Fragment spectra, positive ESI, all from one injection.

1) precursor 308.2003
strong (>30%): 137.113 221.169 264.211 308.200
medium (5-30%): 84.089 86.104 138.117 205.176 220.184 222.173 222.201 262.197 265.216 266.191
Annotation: Tentative composition C16H26N3O3+. This scan alone may not settle the call. Elutes at 2.5 min.

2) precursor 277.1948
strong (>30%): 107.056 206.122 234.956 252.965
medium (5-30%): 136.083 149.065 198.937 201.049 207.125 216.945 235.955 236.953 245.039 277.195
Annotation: Tentative composition C16H25N2O2+. This scan alone may not settle the call. Some main peaks are unassigned, so the spectrum may be mixed. Elutes at 2.4 min.

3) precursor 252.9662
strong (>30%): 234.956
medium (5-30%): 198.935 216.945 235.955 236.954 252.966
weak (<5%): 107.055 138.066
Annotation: Reads as inorganic or metal-containing ion. Estimated probability 0.80. Elutes at 2.3 min.

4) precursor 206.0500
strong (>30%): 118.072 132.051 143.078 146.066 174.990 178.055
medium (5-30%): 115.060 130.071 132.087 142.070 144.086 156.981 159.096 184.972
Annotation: Mass differences fit CO to 178.055, C2H2O3 to 132.051. Elutes at 2.3 min.

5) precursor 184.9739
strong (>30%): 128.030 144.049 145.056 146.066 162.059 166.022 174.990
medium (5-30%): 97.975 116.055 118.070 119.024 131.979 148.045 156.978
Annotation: Mass differences fit CO to 156.978. Elutes at 2.6 min.

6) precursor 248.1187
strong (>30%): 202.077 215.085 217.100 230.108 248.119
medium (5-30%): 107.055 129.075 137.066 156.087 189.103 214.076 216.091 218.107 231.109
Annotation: Mass differences fit H2O to 230.108, CH2O to 218.107, C2H6O to 202.077. Elutes at 2.5 min.

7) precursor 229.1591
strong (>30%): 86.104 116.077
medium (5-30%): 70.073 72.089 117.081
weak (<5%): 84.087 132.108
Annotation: Tentative composition C16H21O+. Possibly formed in the source. Some main peaks are unassigned, so the spectrum may be mixed. Elutes at 2.4 min.

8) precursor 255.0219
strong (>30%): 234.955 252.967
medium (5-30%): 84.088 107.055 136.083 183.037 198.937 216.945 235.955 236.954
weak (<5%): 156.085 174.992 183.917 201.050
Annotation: Reads as inorganic or metal-containing ion. Estimated probability 0.80. Elutes at 2.4 min.

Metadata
Source: Mus musculus
MS platform: impact
Time: day 3 post-infection
Latitude and longitude as deposited: 32.84 N, 117.26 W
Extract: 50% methanol
Infection phase: post
Treatment: Trypanosoma cruzi infection (CL+Luc)
Health: Chagas disease (infected)
Material: feces
Method: LC-MS C18 positive ESI, maXis Impact
Tags: Chagas, fecal, Trypanosoma cruzi
Repository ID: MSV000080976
